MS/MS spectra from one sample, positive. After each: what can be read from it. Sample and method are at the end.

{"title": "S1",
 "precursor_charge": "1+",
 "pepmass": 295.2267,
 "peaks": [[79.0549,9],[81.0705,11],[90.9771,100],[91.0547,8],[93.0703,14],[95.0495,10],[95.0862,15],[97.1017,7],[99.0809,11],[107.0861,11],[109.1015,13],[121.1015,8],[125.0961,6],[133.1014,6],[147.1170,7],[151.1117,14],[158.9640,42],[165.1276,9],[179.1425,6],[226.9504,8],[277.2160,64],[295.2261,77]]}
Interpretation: Likely formula C18H30O3 ([M+H]+, ion C18H31O3+). Confidence 0.80. Retention time: 10.2 min.
Peaks:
- 79.0549 = C6H7+
- 81.0705 = C6H9+
- 91.0547 = C7H7+
- 93.0703 = C7H9+
- 95.0495 = C6H7O+
- 95.0862 = C7H11+
- 97.1017 = C7H13+
- 99.0809 = C6H11O+
- 107.0861 = C8H11+
- 109.1015 = C8H13+
- 121.1015 = C9H13+
- 125.0961 = C8H13O+
- 133.1014 = C10H13+
- 147.1170 = C11H15+
- 151.1117 = C10H15O+
- 165.1276 = C11H17O+
- 277.2160 = C18H29O2+ (H2O lost)
- 295.2261 = C18H31O3+ precursor

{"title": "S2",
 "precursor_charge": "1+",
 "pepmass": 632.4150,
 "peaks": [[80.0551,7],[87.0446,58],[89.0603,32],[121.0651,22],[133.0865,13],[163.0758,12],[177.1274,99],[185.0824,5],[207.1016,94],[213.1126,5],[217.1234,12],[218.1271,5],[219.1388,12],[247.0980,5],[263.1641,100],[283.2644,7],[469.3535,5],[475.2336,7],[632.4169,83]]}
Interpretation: Likely formula C36H54O8 ([M+NH4]+, ion C36H58NO8+). Confidence 0.73. Retention time: 11.4 min.
Possible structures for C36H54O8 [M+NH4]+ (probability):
- Cc1cc(CCC(=O)OCCOCCCCOCCOC(=O)CCc2cc(C)c(O)c(C(C)(C)C)c2)cc(C(C)(C)C)c1O (in silico) 0.16
- none of these 0.84
Peaks:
- 87.0446 = C4H7O2+
- 121.0651 = C8H9O+
- 163.0758 = C10H11O2+
- 177.1274 = C12H17O+
- 207.1016 = C12H15O3+
- 213.1126 = C11H17O4+
- 217.1234 = C14H17O2+
- 219.1388 = C14H19O2+
- 247.0980 = C14H15O4+
- 263.1641 = C16H23O3+
- 283.2644 = C18H35O2+
- 469.3535 = C27H49O6+
- 475.2336 = C26H35O8+
- 632.4169 = C36H58NO8+ precursor

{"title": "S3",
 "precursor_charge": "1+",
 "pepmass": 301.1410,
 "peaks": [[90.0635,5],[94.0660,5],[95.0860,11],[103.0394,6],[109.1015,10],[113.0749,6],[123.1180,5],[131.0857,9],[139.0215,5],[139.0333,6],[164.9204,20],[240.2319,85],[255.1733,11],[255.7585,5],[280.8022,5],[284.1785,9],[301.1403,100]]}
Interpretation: Best ion formula, uncertain: C16H22NaO4+. The call may need more than this one scan. Retention time: 10.6 min.

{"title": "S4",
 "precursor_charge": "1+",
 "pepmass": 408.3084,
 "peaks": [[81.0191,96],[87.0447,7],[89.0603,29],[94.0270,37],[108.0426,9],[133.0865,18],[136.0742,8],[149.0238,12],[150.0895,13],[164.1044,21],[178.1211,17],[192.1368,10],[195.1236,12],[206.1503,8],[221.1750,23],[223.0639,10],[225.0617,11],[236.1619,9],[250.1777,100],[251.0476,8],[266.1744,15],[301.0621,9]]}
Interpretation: No confident formula. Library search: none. Retention time: 11.3 min.

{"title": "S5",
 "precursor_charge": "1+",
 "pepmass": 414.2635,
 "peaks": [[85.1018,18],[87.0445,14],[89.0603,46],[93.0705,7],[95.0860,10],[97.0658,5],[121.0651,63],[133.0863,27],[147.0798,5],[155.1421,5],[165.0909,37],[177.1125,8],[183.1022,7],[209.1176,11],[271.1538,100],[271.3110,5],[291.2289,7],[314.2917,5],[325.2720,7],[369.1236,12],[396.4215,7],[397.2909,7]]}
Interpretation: No confident formula. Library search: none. Retention time: 11.5 min.

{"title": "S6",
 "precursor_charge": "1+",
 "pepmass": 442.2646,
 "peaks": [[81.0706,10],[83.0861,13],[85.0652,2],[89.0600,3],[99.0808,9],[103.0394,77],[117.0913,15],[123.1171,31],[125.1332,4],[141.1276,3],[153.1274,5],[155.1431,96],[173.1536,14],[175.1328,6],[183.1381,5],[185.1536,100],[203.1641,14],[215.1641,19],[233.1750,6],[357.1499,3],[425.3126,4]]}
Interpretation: Likely formula C19H36O10 ([M+NH4]+, ion C19H40NO10+). Confidence 0.86. Retention time: 11.2 min.
Peaks:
- 81.0706 = C6H9+
- 83.0861 = C6H11+
- 99.0808 = C6H11O+
- 103.0394 = C4H7O3+
- 117.0913 = C6H13O2+
- 123.1171 = C9H15+
- 153.1274 = C10H17O+
- 155.1431 = C10H19O+
- 173.1536 = C10H21O2+
- 175.1328 = C9H19O3+
- 183.1381 = C11H19O2+
- 185.1536 = C11H21O2+
- 203.1641 = C11H23O3+
- 215.1641 = C12H23O3+
- 233.1750 = C12H25O4+

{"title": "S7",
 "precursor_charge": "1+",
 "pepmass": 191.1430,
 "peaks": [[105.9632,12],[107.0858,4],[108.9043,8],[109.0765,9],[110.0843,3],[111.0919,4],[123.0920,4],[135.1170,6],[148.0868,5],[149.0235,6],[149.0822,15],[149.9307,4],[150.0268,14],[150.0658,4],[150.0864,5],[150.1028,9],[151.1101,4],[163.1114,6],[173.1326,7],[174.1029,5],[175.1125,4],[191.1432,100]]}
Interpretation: Best ion formula, uncertain: C13H19O+. Retention time: 11.4 min.

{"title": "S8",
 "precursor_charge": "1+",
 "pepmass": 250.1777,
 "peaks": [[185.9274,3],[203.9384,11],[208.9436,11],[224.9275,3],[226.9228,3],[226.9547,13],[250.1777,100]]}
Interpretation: Likely inorganic or metal-containing ion. Confidence 0.80. Retention time: 9.6 min.

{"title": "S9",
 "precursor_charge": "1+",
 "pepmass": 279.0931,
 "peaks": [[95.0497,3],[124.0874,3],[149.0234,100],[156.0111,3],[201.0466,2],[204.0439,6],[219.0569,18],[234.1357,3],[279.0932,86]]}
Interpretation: The ion is C18H16OP+. Much of the strong signal is not assigned to this ion. Retention time: 11.5 min.

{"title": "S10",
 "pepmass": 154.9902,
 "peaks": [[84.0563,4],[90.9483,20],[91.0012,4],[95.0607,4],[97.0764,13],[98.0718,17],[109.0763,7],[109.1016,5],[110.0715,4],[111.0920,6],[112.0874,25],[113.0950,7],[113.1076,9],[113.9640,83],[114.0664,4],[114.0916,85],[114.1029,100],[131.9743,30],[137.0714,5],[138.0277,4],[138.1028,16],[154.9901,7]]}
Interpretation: Probably not a sample metabolite as such: iron adduct ion, FeC4H7N2O+. A better scan would help confirm this. Confidence 0.90. Retention time: 11.0 min.

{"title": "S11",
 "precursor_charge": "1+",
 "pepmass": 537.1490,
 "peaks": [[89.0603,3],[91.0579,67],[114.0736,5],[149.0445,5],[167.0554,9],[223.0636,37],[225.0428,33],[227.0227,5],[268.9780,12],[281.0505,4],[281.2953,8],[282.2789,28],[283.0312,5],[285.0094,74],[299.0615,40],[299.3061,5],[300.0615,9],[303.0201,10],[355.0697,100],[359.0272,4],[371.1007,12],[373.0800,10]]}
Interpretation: Likely siloxane background ion. Confidence 0.95. Retention time: 11.5 min.

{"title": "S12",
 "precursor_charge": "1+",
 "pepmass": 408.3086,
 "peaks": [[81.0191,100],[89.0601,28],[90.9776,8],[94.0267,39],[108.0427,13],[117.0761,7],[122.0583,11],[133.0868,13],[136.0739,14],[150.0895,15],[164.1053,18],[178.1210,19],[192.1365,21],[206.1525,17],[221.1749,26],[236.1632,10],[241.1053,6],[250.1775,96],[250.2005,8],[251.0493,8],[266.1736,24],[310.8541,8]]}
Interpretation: No confident formula. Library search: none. Retention time: 10.9 min.

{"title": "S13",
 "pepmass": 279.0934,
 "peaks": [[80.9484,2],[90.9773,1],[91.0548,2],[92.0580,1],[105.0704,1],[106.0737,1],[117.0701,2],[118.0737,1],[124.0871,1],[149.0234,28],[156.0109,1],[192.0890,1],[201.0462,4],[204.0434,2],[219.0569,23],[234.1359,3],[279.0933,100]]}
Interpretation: The ion is C18H16OP+. Retention time: 9.8 min.

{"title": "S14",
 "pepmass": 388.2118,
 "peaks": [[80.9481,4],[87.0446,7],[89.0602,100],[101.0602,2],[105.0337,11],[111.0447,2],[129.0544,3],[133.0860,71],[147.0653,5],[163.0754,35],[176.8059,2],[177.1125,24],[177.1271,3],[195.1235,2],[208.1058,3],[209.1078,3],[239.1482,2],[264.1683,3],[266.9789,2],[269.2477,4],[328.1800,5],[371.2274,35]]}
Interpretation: Best ion formula, uncertain: C22H30NO5+. Confidence 0.64. Retention time: 11.3 min.
Peaks:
- 87.0446 = C4H7O2+
- 105.0337 = C7H5O+
- 147.0653 = C6H11O4+
- 163.0754 = C10H11O2+

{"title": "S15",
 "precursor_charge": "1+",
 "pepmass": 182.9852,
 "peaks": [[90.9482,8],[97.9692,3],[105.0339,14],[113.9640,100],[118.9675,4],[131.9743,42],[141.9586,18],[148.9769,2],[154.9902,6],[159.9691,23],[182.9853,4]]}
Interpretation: Likely inorganic or metal-containing ion. Confidence 0.80. Retention time: 10.7 min.

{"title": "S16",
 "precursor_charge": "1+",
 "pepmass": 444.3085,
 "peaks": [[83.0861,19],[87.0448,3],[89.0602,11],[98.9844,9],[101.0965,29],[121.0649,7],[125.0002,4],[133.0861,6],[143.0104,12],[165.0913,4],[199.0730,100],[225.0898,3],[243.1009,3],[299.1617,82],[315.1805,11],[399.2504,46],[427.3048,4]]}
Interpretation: Likely formula C20H43O7P ([M+NH4]+, ion C20H47NO7P+). Confidence 0.83. Retention time: 11.3 min.
Possible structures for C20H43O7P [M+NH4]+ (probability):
- CCCCCCOCCOP(=O)(OCCOCCCC)OCCOCCCC (in silico) 0.10
- none of these 0.90
Peaks:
- 83.0861 = C6H11+
- 89.0602 = C4H9O2+
- 98.9844 = H4O4P+
- 101.0965 = C6H13O+
- 121.0649 = C8H9O+
- 133.0861 = C6H13O3+
- 143.0104 = C2H8O5P+
- 165.0913 = C10H13O2+
- 199.0730 = C6H16O5P+
- 299.1617 = C12H28O6P+
- 399.2504 = C18H40O7P+ (C2H7N lost)

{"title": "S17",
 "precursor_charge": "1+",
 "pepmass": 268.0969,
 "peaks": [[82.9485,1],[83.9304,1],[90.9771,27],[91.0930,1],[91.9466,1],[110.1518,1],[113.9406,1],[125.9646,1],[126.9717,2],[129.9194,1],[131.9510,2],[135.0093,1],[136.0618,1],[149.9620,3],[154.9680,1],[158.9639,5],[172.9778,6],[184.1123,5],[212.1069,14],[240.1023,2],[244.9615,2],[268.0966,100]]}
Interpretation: The ion is C16H14NO3+. A better scan would help confirm this. Retention time: 10.6 min.

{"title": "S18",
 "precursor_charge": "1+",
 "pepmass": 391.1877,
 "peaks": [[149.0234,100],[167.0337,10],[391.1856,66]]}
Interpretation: Ranked ion formulas (unconfirmed): C18H32O7P+ (score 0.33, explains 86%). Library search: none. Retention time: 11.5 min.

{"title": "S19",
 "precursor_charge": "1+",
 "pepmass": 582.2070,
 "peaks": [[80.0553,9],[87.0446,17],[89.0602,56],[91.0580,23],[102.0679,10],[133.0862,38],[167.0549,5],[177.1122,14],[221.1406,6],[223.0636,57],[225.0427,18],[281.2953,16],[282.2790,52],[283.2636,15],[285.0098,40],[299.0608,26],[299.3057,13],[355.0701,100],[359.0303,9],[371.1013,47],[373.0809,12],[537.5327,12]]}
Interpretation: Likely siloxane background ion. Confidence 0.95. Retention time: 11.5 min.

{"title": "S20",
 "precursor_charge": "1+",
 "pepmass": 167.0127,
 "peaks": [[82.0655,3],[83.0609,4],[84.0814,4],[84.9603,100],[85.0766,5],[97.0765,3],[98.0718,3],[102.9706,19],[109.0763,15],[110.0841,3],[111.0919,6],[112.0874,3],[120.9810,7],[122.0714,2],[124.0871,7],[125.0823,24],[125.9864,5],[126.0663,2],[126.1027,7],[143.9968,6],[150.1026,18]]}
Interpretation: No confident formula. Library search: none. Retention time: 11.3 min.

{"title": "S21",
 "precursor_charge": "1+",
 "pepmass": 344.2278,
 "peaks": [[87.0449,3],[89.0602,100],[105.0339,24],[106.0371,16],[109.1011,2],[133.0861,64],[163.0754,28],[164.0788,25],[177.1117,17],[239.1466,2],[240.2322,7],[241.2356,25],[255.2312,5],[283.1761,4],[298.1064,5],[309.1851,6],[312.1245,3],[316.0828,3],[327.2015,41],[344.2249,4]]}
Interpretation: Likely heptaethylene glycol, OCCOCCOCCOCCOCCOCCOCCO (C14H30O8, [M+NH4]+). Class: Organooxygen compounds. Confidence 0.86. Retention time: 11.3 min.
Possible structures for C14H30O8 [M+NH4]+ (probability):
- heptaethylene glycol, OCCOCCOCCOCCOCCOCCOCCO 0.86
- none of these 0.14
Peaks:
- 89.0602 = C4H9O2+ (piece *CCOCCO)
- 105.0339 = C7H5O+
- 133.0861 = C6H13O3+ (piece *CCOCCOCCO)
- 163.0754 = C10H11O2+
- 177.1117 = C8H17O4+ (piece *CCOCCOCCOCCO)
- 327.2015 = C14H31O8+ (NH3 lost)
- 344.2249 = C14H34NO8+ precursor

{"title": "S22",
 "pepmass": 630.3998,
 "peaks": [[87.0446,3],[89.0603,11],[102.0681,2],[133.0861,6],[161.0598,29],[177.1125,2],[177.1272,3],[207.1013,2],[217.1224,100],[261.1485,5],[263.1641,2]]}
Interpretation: Best ion formula, uncertain: C36H56NO8+. Confidence 0.58. Retention time: 11.4 min.
Peaks:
- 161.0598 = C10H9O2+
- 217.1224 = C14H17O2+
- 261.1485 = C16H21O3+

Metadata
Acquired on: Q Exactive
Preparation in this study: PPL solid-phase extracts of seawater, native spray infusion with iron addition, Q Exactive mass spectrometer.
Run type: pooled QC
Method: native spray with iron addition, Q Exactive
Title: CCE 2017 Functional Metabolomics (Native Spray - Iron Addition)
